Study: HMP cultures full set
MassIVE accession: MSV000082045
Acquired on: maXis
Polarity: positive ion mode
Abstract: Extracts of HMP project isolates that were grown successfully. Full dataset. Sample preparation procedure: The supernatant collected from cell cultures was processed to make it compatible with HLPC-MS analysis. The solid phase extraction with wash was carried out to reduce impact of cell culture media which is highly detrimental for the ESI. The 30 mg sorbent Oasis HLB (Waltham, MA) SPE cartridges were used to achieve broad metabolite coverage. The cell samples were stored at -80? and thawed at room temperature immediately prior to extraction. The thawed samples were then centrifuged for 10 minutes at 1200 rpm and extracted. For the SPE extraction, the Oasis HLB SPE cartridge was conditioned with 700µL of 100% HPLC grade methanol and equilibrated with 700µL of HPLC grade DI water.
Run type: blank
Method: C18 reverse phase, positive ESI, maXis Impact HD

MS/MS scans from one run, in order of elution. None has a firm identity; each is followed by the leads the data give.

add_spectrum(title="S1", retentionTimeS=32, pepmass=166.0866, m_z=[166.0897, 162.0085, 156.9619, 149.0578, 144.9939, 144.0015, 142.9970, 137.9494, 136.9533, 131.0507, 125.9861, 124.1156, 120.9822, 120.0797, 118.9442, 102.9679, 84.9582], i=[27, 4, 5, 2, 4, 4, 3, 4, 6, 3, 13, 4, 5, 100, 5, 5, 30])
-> [M+H]+ of C9H11NO2, probably Phenylalanine, NC(Cc1ccccc1)C(=O)O. A better scan would help confirm this.
Candidates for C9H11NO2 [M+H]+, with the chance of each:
Phenylalanine, NC(Cc1ccccc1)C(=O)O (79%)
none of these (21%)

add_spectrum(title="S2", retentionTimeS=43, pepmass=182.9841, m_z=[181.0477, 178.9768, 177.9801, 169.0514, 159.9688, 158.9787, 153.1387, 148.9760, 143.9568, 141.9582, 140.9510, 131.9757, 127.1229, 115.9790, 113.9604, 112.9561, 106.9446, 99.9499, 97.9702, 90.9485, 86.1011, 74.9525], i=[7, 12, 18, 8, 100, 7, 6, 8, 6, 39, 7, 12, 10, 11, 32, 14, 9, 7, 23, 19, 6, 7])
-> Reads as inorganic or metal-containing ion.

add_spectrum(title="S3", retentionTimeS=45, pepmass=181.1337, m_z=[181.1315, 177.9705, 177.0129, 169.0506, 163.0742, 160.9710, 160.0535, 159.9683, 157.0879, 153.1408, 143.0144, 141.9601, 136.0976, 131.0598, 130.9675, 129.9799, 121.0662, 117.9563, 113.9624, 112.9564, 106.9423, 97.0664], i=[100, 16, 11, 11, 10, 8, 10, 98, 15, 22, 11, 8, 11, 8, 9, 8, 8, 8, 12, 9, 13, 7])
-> Ion formula probably C10H17N2O+. A better scan would help confirm this. Much of the strong signal is not assigned to this ion.

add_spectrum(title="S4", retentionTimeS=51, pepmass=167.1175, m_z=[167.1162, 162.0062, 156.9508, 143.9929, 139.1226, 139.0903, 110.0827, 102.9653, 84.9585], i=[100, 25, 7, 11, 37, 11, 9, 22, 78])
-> Precursor loses CO to 139.1226. Ion formula probably C9H15N2O+. A better scan would help confirm this.

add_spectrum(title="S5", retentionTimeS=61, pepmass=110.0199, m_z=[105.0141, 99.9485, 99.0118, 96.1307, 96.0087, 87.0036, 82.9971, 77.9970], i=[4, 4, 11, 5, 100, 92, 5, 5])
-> Reads as magnesium adduct ion (MgC2H4N3O+). A better scan would help confirm this.

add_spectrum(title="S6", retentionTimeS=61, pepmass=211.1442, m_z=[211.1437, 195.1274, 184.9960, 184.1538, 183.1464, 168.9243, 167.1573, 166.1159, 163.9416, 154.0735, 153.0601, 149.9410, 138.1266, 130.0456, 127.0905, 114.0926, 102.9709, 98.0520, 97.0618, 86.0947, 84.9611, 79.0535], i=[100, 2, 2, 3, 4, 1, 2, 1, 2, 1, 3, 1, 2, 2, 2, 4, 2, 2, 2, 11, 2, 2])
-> Ion formula C11H19N2O2+; adduct and structure open.

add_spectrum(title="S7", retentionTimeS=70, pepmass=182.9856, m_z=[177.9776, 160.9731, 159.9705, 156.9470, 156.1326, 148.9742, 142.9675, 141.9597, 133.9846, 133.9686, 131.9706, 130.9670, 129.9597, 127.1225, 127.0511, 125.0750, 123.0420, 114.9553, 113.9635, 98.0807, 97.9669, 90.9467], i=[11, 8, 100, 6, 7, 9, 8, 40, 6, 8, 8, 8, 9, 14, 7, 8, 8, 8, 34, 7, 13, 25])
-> Reads as inorganic or metal-containing ion.

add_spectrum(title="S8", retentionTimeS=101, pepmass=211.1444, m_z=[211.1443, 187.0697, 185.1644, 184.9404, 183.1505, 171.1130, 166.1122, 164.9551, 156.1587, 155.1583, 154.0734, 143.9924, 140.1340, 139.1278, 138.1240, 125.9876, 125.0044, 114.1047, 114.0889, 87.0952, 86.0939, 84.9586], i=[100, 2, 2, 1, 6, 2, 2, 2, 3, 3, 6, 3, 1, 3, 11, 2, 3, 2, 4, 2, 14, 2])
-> Ion formula probably C11H19N2O2+.

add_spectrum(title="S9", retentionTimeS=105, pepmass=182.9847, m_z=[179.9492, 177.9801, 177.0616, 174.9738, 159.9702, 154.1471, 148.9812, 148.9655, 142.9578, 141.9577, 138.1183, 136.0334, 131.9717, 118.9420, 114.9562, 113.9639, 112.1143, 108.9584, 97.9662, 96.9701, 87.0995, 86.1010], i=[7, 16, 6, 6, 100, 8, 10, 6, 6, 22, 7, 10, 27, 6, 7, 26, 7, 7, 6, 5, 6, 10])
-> Reads as inorganic or metal-containing ion. A better scan would help confirm this.

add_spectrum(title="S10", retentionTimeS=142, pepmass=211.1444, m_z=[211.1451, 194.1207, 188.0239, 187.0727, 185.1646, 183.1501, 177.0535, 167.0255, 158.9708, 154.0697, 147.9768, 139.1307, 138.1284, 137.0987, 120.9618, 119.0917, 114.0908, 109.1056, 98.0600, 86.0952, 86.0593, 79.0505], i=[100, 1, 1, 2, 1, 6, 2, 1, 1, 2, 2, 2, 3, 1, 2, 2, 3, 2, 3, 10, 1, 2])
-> Precursor loses CO to 183.1501. Likely formula C11H18N2O2 ([M+H]+, ion C11H19N2O2+). Class: Carboxylic acids and derivatives.
Candidates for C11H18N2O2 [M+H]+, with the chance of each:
Cyclo(proline-leucine), CC(C)CC1NC(=O)C2CCCN2C1=O (32%)
CCCCC1NC(=O)C2CCCN2C1=O (7%)
none of these (61%)

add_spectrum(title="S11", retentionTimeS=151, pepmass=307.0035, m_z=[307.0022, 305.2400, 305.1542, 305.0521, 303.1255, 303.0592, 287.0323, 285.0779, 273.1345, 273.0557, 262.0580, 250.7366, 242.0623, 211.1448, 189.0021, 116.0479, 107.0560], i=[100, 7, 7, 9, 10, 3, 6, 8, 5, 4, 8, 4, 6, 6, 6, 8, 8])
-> Ion formula C10H9ClN4NaO2S+; adduct and structure open. This ion alone may not settle the call.

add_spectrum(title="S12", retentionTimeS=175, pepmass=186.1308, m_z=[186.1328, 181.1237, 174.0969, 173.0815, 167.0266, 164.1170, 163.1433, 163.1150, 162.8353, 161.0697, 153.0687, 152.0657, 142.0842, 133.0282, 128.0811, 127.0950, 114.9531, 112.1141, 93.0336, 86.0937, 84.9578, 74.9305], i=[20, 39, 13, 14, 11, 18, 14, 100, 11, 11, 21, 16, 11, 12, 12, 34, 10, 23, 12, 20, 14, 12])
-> Unknown.

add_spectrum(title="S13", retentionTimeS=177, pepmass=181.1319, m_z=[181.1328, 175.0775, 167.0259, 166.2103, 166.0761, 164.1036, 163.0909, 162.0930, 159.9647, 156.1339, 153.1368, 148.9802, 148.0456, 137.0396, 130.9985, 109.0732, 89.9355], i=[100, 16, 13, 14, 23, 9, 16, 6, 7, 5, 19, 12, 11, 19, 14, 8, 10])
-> Precursor loses CO to 153.1368. Ion formula probably C10H17N2O+. A better scan would help confirm this.

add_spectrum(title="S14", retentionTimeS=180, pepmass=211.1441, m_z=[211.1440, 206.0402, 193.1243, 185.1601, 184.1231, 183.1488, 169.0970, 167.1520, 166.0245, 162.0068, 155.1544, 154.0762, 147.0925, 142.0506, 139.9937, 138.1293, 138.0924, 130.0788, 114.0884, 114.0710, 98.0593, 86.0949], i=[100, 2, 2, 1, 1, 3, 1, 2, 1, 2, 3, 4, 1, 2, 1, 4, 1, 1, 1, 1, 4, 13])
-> Precursor loses CO to 183.1488. Ion formula C11H19N2O2+; adduct and structure open.

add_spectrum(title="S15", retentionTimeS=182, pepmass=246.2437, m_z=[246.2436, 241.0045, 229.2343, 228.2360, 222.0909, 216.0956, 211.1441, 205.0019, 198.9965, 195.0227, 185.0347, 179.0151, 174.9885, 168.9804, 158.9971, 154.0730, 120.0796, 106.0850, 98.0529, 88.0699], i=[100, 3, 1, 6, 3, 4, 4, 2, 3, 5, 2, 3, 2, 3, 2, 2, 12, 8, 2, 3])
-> Ion formula C14H32NO2+; adduct and structure open. A better scan would help confirm this.
